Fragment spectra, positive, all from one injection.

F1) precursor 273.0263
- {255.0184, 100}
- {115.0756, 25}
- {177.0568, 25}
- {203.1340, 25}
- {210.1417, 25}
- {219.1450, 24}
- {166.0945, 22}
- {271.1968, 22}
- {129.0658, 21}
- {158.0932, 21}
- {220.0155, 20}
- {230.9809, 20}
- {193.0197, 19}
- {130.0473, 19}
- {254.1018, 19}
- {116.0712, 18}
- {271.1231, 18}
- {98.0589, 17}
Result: Losses from the precursor: H2O to 255.0184, C3H6 to 230.9809. RT 47 s.

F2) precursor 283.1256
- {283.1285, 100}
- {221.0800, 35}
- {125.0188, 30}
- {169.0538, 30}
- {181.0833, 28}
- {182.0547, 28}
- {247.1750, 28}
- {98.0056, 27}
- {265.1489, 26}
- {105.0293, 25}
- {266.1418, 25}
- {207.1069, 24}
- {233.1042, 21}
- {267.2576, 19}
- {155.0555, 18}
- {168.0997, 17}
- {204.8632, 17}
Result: Tentative composition C11H20N2NaO5+. This ion alone may not settle the call. RT 63 s.

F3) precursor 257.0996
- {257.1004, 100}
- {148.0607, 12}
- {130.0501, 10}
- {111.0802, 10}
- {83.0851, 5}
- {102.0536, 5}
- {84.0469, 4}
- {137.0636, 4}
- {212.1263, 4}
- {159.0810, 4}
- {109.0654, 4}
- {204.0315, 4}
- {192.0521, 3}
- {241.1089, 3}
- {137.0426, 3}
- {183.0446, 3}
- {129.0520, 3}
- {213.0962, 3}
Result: Low-mass fragments fit 102.0536 C4H8NO2+, 83.0851 C6H11+. RT 138 s.

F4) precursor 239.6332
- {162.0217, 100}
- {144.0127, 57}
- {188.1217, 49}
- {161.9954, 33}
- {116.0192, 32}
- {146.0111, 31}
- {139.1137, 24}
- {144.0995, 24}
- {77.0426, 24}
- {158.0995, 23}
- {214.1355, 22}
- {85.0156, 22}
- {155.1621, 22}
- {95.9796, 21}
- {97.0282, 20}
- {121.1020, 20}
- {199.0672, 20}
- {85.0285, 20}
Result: Not annotated. RT 153 s.

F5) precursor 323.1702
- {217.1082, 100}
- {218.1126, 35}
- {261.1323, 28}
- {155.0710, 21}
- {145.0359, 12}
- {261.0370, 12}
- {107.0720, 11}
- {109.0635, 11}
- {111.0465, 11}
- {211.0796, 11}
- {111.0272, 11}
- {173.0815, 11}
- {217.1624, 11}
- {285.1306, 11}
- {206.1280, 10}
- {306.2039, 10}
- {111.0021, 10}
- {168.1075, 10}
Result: Formula candidates: C14H27O8+, score 0.43. RT 161 s.

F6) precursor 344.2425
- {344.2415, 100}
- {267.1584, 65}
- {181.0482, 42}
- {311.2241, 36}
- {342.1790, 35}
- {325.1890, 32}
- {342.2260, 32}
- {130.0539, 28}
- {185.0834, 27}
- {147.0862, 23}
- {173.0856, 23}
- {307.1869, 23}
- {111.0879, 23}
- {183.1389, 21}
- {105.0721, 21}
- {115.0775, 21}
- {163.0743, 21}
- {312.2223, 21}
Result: Tentative composition C18H34NO5+. This scan alone may not settle the call. RT 209 s.

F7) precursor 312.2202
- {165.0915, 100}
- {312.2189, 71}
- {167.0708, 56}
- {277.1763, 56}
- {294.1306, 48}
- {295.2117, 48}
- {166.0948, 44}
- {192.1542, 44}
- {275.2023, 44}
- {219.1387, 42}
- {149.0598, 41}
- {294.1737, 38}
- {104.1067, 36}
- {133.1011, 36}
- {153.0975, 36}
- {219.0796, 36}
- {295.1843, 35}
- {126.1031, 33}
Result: Low-mass fragments fit 104.1067 C5H14NO+. Commonly read as 104.1067 (choline), though other structures fit. RT 230 s.

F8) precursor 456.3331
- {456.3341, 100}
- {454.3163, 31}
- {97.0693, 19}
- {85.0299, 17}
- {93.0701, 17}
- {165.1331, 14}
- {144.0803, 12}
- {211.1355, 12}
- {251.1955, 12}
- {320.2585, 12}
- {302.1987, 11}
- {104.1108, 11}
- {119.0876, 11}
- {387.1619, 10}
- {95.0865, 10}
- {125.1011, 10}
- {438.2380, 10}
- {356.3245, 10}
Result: Low-mass fragments fit 95.0865 C7H11+, 85.0299 C4H5O2+. RT 264 s.

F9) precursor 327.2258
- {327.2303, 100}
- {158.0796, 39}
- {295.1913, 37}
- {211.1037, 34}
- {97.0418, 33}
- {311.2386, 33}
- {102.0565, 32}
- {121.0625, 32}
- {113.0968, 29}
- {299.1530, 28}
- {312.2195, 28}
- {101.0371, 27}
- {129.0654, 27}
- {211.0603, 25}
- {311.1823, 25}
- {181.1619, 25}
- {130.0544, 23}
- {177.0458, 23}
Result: Tentative composition C17H31N2O4+. This scan alone may not settle the call. RT 281 s.

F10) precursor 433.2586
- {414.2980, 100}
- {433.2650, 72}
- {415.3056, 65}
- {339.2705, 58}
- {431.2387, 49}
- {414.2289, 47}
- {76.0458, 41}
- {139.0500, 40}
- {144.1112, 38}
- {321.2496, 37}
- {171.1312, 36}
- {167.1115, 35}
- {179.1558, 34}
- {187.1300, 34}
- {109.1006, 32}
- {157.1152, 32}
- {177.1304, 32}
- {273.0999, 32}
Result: Unassigned. RT 283 s.

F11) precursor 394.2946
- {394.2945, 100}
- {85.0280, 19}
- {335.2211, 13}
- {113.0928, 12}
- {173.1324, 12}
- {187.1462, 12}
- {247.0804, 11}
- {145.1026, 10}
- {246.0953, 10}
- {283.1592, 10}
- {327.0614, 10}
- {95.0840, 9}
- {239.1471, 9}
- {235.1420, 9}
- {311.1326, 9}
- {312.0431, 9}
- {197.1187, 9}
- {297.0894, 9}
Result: Tentative composition C23H40NO4+. RT 306 s.

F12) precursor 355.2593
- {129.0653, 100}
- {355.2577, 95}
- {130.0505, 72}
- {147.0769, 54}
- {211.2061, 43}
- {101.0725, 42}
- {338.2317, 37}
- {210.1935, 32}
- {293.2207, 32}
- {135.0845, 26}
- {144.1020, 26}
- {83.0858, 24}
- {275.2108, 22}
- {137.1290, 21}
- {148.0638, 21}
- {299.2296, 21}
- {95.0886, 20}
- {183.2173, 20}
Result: Tentatively the lipid FA 14:1 amide of glutamine (C19H34N2O4, [M+H]+). Estimated probability 0.58. RT 314 s.
Peaks: m/z 83.0858 C6H11+; m/z 101.0725 C4H9N2O+; m/z 129.0653 C5H9N2O2+; m/z 130.0505 C5H8NO3+; m/z 144.1020 C7H14NO2+; m/z 147.0769 C5H11N2O3+; m/z 211.2061 C14H27O+; m/z 275.2108 C17H27N2O+ (loss of C2H8O3); m/z 293.2207 C17H29N2O2+ (loss of C2H6O2); m/z 299.2296 C16H31N2O3+ (loss of C3H4O); m/z 338.2317 C19H32NO4+ (loss of NH3); m/z 355.2577 C19H35N2O4+ (precursor)

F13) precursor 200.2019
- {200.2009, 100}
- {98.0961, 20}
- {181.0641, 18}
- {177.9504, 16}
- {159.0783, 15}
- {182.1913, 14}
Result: Likely formula C12H25NO ([M+H]+, ion C12H26NO+). RT 396 s.

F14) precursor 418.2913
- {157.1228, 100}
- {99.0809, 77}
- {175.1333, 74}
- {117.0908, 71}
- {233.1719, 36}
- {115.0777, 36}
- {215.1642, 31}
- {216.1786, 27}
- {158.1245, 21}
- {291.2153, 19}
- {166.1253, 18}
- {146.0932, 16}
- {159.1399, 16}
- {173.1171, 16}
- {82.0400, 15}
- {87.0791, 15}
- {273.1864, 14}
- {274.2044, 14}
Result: Low-mass fragments fit 159.1399 C9H19O2+. Formula candidates: C20H40N3O6+, score 0.08. RT 424 s.

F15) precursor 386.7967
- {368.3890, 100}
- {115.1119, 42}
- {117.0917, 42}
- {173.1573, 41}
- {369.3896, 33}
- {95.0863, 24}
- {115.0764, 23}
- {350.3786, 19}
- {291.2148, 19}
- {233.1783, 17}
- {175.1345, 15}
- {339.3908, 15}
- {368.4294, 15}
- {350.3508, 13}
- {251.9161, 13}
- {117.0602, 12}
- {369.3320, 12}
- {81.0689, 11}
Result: Low-mass fragments fit 95.0863 C7H11+. RT 445 s.

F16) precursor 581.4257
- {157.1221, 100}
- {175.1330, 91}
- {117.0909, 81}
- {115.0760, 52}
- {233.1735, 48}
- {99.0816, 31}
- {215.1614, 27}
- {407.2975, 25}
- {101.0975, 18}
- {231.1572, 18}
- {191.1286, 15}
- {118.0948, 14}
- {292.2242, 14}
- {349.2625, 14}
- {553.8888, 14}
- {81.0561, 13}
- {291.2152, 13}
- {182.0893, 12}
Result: Likely formula C30H60O10 ([M+H]+, ion C30H61O10+). Estimated probability 0.84. RT 495 s.
Peaks: m/z 99.0816 C6H11O+; m/z 101.0975 C6H13O+; m/z 115.0760 C6H11O2+; m/z 117.0909 C6H13O2+; m/z 157.1221 C9H17O2+; m/z 175.1330 C9H19O3+; m/z 191.1286 C9H19O4+; m/z 231.1572 C12H23O4+; m/z 233.1735 C12H25O4+; m/z 291.2152 C15H31O5+; m/z 349.2625 C18H37O6+; m/z 407.2975 C21H43O7+
Ranked candidates: PPG (10), CC(O)COC(C)COC(C)COC(C)COC(C)COC(C)COC(C)COC(C)COC(C)COC(C)CO as [M+H-H2O]+: 8%; 1,5,9,13,17,21,25,29,33,37-decaoxacyclotetracontane, C1COCCCOCCCOCCCOCCCOCCCOCCCOCCCOCCCOCCCOC1 as [M+H]+: 3%; not listed: 89%

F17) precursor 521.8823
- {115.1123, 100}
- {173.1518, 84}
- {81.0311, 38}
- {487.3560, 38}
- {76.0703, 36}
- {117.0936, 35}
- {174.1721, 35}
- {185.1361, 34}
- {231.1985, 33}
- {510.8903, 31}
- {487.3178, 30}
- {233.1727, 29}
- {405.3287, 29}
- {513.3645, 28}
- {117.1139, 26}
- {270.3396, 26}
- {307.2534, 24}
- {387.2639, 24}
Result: Low-mass fragments fit 174.1721 C7H20N5+, 117.1139 C4H13N4+. RT 497 s.

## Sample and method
Organism: Homo sapiens
Instrument: maXis
Preparation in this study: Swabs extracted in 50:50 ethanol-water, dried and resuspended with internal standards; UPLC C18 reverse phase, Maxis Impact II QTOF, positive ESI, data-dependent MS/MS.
Material: skin swab, armpit
Method: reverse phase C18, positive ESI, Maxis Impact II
Time: Week 10
Clinical group: healthy
Project: Lululemon clothes study
